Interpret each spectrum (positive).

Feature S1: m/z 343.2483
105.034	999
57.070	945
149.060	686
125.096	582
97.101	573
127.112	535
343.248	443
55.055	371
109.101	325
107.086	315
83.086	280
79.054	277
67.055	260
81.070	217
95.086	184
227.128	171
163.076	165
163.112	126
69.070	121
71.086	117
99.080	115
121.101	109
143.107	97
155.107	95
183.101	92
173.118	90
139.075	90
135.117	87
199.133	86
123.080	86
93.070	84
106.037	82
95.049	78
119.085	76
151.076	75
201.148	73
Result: Ion C19H35O5+, likely [M+H]+ of C19H34O5; structure open. It comes off at 3.8 min.
Assigned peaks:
  55.055 C4H7+
  57.070 C4H9+
  67.055 C5H7+
  69.070 C5H9+
  71.086 C5H11+
  79.054 C6H7+
  81.070 C6H9+
  83.086 C6H11+
  93.070 C7H9+
  95.049 C6H7O+
  95.086 C7H11+
  97.101 C7H13+
  99.080 C6H11O+
  105.034 C7H5O+
  107.086 C8H11+
  109.101 C8H13+
  119.085 C9H11+
  127.112 C8H15O+
  135.117 C10H15+
  139.075 C8H11O2+
  143.107 C8H15O2+
  149.060 C9H9O2+
  151.076 C9H11O2+
  155.107 C9H15O2+
  163.076 C10H11O2+
  163.112 C11H15O+
  173.118 C9H17O3+
  183.101 C10H15O3+
  199.133 C11H19O3+
  201.148 C11H21O3+
  227.128 C12H19O4+
  343.248 C19H35O5+ (precursor)

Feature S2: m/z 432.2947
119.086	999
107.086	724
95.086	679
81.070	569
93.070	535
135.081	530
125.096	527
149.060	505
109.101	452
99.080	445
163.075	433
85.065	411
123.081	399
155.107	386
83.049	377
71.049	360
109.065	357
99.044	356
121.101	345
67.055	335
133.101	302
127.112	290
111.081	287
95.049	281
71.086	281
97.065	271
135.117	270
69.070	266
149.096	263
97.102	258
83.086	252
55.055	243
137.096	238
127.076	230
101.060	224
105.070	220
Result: Ion formula probably C22H42NO7+. It comes off at 3.8 min.
Assigned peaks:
  55.055 C4H7+
  67.055 C5H7+
  69.070 C5H9+
  71.049 C4H7O+
  71.086 C5H11+
  81.070 C6H9+
  83.049 C5H7O+
  83.086 C6H11+
  85.065 C5H9O+
  93.070 C7H9+
  95.049 C6H7O+
  95.086 C7H11+
  97.065 C6H9O+
  97.102 C7H13+
  99.044 C5H7O2+
  99.080 C6H11O+
  101.060 C5H9O2+
  105.070 C8H9+
  107.086 C8H11+
  109.065 C7H9O+
  109.101 C8H13+
  111.081 C7H11O+
  119.086 C9H11+
  127.076 C7H11O2+
  127.112 C8H15O+
  133.101 C10H13+
  135.081 C9H11O+
  135.117 C10H15+
  137.096 C9H13O+
  149.060 C9H9O2+
  149.096 C10H13O+
  155.107 C9H15O2+
  163.075 C10H11O2+

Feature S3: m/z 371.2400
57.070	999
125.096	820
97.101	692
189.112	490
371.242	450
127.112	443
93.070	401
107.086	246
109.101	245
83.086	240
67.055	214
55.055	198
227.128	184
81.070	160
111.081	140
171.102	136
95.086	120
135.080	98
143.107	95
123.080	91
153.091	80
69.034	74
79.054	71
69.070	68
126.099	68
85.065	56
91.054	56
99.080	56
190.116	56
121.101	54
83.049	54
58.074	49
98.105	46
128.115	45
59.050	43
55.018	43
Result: Ion formula probably C20H35O6+. It comes off at 3.8 min.
Assigned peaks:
  55.018 C3H3O+
  55.055 C4H7+
  57.070 C4H9+
  59.050 C3H7O+
  67.055 C5H7+
  69.034 C4H5O+
  69.070 C5H9+
  79.054 C6H7+
  81.070 C6H9+
  83.049 C5H7O+
  83.086 C6H11+
  85.065 C5H9O+
  91.054 C7H7+
  93.070 C7H9+
  95.086 C7H11+
  97.101 C7H13+
  99.080 C6H11O+
  107.086 C8H11+
  109.101 C8H13+
  111.081 C7H11O+
  127.112 C8H15O+
  135.080 C9H11O+
  143.107 C8H15O2+
  153.091 C9H13O2+
  171.102 C9H15O3+
  189.112 C9H17O4+
  227.128 C12H19O4+
  371.242 C20H35O6+ (precursor)

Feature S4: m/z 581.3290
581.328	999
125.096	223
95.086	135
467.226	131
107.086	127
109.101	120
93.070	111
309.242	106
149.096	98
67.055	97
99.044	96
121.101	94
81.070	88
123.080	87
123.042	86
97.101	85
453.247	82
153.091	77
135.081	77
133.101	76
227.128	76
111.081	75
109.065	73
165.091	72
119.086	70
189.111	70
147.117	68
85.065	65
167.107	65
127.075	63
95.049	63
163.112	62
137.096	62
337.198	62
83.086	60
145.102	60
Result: Ion formula probably C29H50NaO10+. This ion alone may not settle the call. It comes off at 3.8 min.
Assigned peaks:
  67.055 C5H7+
  81.070 C6H9+
  83.086 C6H11+
  85.065 C5H9O+
  93.070 C7H9+
  95.049 C6H7O+
  95.086 C7H11+
  97.101 C7H13+
  99.044 C5H7O2+
  107.086 C8H11+
  109.065 C7H9O+
  109.101 C8H13+
  111.081 C7H11O+
  119.086 C9H11+
  123.042 C5H8NaO2+
  127.075 C7H11O2+
  133.101 C10H13+
  135.081 C9H11O+
  137.096 C9H13O+
  145.102 C11H13+
  147.117 C11H15+
  149.096 C10H13O+
  153.091 C9H13O2+
  163.112 C11H15O+
  165.091 C10H13O2+
  167.107 C10H15O2+
  189.111 C9H17O4+
  227.128 C12H19O4+
  337.198 C17H30NaO5+
  467.226 C22H36NaO9+
  581.328 C29H50NaO10+ (precursor)

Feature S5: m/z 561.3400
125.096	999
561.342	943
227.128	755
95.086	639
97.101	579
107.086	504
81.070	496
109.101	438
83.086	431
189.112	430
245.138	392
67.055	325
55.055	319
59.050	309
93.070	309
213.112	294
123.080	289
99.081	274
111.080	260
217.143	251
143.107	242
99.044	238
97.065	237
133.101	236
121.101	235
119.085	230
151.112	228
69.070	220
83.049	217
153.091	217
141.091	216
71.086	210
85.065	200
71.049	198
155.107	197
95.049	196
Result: Ion formula probably C30H50NaO8+. This ion alone may not settle the call. It comes off at 3.8 min.
Assigned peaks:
  55.055 C4H7+
  59.050 C3H7O+
  67.055 C5H7+
  69.070 C5H9+
  71.049 C4H7O+
  71.086 C5H11+
  81.070 C6H9+
  83.049 C5H7O+
  83.086 C6H11+
  85.065 C5H9O+
  93.070 C7H9+
  95.049 C6H7O+
  95.086 C7H11+
  97.065 C6H9O+
  97.101 C7H13+
  99.044 C5H7O2+
  99.081 C6H11O+
  107.086 C8H11+
  109.101 C8H13+
  111.080 C7H11O+
  119.085 C9H11+
  133.101 C10H13+
  141.091 C8H13O2+
  143.107 C8H15O2+
  151.112 C10H15O+
  153.091 C9H13O2+
  155.107 C9H15O2+
  189.112 C9H17O4+
  213.112 C11H17O4+
  217.143 C11H21O4+
  227.128 C12H19O4+
  561.342 C30H50NaO8+ (precursor)

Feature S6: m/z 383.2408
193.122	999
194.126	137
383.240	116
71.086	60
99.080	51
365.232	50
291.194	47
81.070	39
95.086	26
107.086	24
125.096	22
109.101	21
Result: Ion C21H35O6+, likely [M+H]+ of C21H34O6; structure open. It comes off at 3.8 min.
Assigned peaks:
  71.086 C5H11+
  99.080 C6H11O+
  193.122 C12H17O2+
  291.194 C18H27O3+
  365.232 C21H33O5+
  383.240 C21H35O6+ (precursor)

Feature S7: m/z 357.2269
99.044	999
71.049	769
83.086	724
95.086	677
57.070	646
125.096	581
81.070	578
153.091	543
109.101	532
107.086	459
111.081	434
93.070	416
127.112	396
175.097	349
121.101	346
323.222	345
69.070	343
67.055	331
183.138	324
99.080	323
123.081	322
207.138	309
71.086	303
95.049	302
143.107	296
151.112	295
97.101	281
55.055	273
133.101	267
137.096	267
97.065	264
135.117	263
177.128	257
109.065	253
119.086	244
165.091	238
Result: Tentative formulas, best first: C19H33O6+ (score 0.73, explains 100%). If right, neutral C19H32O6, [M+H]+. Assuming C19H33O6+: assigned ions: 207.138 C13H19O2+, 183.138 C11H19O2+, 177.128 C12H17O+, 175.097 C8H15O4+, 165.091 C10H13O2+, 153.091 C9H13O2+, 151.112 C10H15O+, 143.107 C8H15O2+, 137.096 C9H13O+, 135.117 C10H15+, 133.101 C10H13+, 127.112 C8H15O+, 119.086 C9H11+, 111.081 C7H11O+, 109.101 C8H13+, 109.065 C7H9O+, 107.086 C8H11+, 99.080 C6H11O+, 99.044 C5H7O2+, 97.101 C7H13+, 97.065 C6H9O+, 95.086 C7H11+, 95.049 C6H7O+, 93.070 C7H9+, 83.086 C6H11+, 81.070 C6H9+, 71.086 C5H11+, 71.049 C4H7O+, 69.070 C5H9+, 67.055 C5H7+, 57.070 C4H9+, 55.055 C4H7+. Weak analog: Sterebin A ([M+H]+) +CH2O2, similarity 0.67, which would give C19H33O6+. It comes off at 3.8 min.

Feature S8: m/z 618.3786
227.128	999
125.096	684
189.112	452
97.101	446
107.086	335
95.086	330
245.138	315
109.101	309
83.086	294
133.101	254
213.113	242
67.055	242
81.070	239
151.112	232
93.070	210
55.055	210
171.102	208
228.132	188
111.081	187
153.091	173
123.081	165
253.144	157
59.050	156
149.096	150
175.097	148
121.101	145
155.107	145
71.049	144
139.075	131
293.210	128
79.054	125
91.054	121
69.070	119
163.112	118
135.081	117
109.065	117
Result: By mass alone: 155.107 C9H15O2+, 133.101 C10H13+, 109.101 C8H13+, 107.086 C8H11+, 97.101 C7H13+, 95.086 C7H11+, 93.070 C7H9+, 91.054 C7H7+, 83.086 C6H11+, 81.070 C6H9+, 79.054 C6H7+, 69.070 C5H9+, 67.055 C5H7+, 59.050 C3H7O+, 55.055 C4H7+. Tentative formulas, best first: C38H52NO6+ (score 0.16, explains 96%). It comes off at 3.8 min.

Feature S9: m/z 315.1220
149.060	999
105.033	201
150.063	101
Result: Likely Diethylene glycol dibenzoate, O=C(OCCOCCOC(=O)c1ccccc1)c1ccccc1 (C18H18O5, [M+H]+). It comes off at 3.8 min.
Assigned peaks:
  105.033 C7H5O+ benzoyl
  149.060 C9H9O2+ (*CCOC(=O)c1ccccc1)
Chance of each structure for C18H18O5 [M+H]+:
  Diethylene glycol dibenzoate, O=C(OCCOCCOC(=O)c1ccccc1)c1ccccc1 (84%)
  not listed (16%)

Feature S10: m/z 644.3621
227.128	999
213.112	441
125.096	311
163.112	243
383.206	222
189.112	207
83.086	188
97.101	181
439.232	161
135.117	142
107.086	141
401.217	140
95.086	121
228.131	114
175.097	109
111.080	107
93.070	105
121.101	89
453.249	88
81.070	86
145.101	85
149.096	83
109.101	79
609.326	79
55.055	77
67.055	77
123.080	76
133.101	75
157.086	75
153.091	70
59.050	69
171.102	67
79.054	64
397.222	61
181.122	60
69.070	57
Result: By mass alone: 145.101 C11H13+, 135.117 C10H15+, 133.101 C10H13+, 109.101 C8H13+, 107.086 C8H11+, 97.101 C7H13+, 95.086 C7H11+, 93.070 C7H9+, 83.086 C6H11+, 81.070 C6H9+, 79.054 C6H7+, 69.070 C5H9+, 67.055 C5H7+, 59.050 C3H7O+, 55.055 C4H7+. Tentative formulas, best first: C32H54NO12+ (score 0.16, explains 96%). It comes off at 3.8 min.

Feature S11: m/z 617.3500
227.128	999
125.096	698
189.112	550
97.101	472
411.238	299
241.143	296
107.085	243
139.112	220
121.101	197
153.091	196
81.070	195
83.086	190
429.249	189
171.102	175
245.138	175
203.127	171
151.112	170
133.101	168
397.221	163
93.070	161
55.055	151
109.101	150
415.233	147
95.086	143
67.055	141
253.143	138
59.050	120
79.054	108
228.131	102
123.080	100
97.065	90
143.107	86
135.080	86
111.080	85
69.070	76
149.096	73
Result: Ion formula probably C31H53O12+. It comes off at 3.8 min.
Assigned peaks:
  55.055 C4H7+
  59.050 C3H7O+
  67.055 C5H7+
  69.070 C5H9+
  79.054 C6H7+
  81.070 C6H9+
  83.086 C6H11+
  93.070 C7H9+
  95.086 C7H11+
  97.065 C6H9O+
  97.101 C7H13+
  107.085 C8H11+
  109.101 C8H13+
  111.080 C7H11O+
  133.101 C10H13+
  135.080 C9H11O+
  139.112 C9H15O+
  143.107 C8H15O2+
  149.096 C10H13O+
  151.112 C10H15O+
  153.091 C9H13O2+
  171.102 C9H15O3+
  189.112 C9H17O4+
  203.127 C10H19O4+
  227.128 C12H19O4+
  241.143 C13H21O4+
  245.138 C12H21O5+
  253.143 C14H21O4+
  397.221 C21H33O7+
  411.238 C22H35O7+
  415.233 C21H35O8+
  429.249 C22H37O8+

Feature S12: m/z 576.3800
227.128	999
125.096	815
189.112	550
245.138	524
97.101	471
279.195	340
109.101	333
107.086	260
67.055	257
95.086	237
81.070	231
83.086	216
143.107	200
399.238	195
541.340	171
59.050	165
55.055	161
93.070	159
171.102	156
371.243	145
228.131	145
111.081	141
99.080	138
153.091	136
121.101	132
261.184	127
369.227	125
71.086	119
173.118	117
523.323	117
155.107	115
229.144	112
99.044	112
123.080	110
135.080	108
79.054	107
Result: By mass alone: 109.101 C8H13+, 107.086 C8H11+, 97.101 C7H13+, 95.086 C7H11+, 93.070 C7H9+, 83.086 C6H11+, 81.070 C6H9+, 79.054 C6H7+, 71.086 C5H11+, 67.055 C5H7+, 59.050 C3H7O+, 55.055 C4H7+. It comes off at 3.8 min.

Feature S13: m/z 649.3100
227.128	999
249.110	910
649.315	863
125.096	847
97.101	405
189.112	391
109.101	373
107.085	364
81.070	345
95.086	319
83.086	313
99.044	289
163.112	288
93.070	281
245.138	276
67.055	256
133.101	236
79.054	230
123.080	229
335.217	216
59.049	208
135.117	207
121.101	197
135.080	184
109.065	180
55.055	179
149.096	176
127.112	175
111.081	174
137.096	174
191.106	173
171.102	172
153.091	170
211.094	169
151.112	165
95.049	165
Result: By mass alone: 135.117 C10H15+, 133.101 C10H13+, 109.101 C8H13+, 107.085 C8H11+, 97.101 C7H13+, 95.086 C7H11+, 93.070 C7H9+, 83.086 C6H11+, 81.070 C6H9+, 79.054 C6H7+, 67.055 C5H7+, 59.049 C3H7O+, 55.055 C4H7+. It comes off at 3.8 min.

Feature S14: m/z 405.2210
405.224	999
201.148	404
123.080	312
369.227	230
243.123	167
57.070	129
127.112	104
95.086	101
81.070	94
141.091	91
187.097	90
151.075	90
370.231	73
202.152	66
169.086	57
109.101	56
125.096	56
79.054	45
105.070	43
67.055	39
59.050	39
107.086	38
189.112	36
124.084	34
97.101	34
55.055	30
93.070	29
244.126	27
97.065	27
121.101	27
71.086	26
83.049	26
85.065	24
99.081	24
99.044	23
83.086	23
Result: Ion formula probably C21H34NaO6+. This ion alone may not settle the call. It comes off at 3.8 min.
Assigned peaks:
  55.055 C4H7+
  57.070 C4H9+
  59.050 C3H7O+
  67.055 C5H7+
  71.086 C5H11+
  79.054 C6H7+
  81.070 C6H9+
  83.049 C5H7O+
  83.086 C6H11+
  85.065 C5H9O+
  93.070 C7H9+
  95.086 C7H11+
  97.065 C6H9O+
  97.101 C7H13+
  99.044 C5H7O2+
  99.081 C6H11O+
  105.070 C8H9+
  107.086 C8H11+
  109.101 C8H13+
  127.112 C8H15O+
  141.091 C8H13O2+
  151.075 C9H11O2+
  169.086 C9H13O3+
  187.097 C9H15O4+
  189.112 C9H17O4+
  201.148 C11H21O3+
  243.123 C12H19O5+
  405.224 C21H34NaO6+ (precursor)

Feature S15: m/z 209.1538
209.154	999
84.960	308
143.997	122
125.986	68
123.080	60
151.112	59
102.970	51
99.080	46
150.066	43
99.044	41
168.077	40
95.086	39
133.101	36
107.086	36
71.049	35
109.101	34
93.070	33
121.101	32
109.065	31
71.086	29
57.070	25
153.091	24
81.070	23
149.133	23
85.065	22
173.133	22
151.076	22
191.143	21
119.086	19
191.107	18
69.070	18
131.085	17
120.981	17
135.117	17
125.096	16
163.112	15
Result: Ion C13H21O2+, likely [M+H]+ of C13H20O2; structure open. It comes off at 3.8 min.

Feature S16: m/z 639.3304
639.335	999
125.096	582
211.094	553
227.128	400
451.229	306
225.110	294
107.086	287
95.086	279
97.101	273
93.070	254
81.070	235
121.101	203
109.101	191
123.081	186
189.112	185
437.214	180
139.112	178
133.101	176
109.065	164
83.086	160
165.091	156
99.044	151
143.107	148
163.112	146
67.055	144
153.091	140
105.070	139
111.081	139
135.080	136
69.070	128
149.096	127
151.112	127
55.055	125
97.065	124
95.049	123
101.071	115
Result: Ion formula probably C31H52NaO12+. It comes off at 3.8 min.
Assigned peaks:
  55.055 C4H7+
  67.055 C5H7+
  69.070 C5H9+
  81.070 C6H9+
  83.086 C6H11+
  93.070 C7H9+
  95.049 C6H7O+
  95.086 C7H11+
  97.065 C6H9O+
  97.101 C7H13+
  99.044 C5H7O2+
  105.070 C8H9+
  107.086 C8H11+
  109.065 C7H9O+
  109.101 C8H13+
  111.081 C7H11O+
  133.101 C10H13+
  135.080 C9H11O+
  139.112 C9H15O+
  143.107 C8H15O2+
  149.096 C10H13O+
  151.112 C10H15O+
  153.091 C9H13O2+
  163.112 C11H15O+
  165.091 C10H13O2+
  189.112 C9H17O4+
  211.094 C9H16NaO4+
  225.110 C10H18NaO4+
  227.128 C12H19O4+
  639.335 C31H52NaO12+ (precursor)

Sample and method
Species: Homo sapiens
Instrument: Q Exactive
Study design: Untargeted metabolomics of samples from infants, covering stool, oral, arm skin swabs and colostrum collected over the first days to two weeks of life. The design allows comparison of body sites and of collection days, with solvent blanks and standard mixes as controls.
This injection: extract: ethanol-water (9:1); material: arm skin swab; method: C18 reverse phase, positive ESI, Q Exactive; time: day 6
Accession: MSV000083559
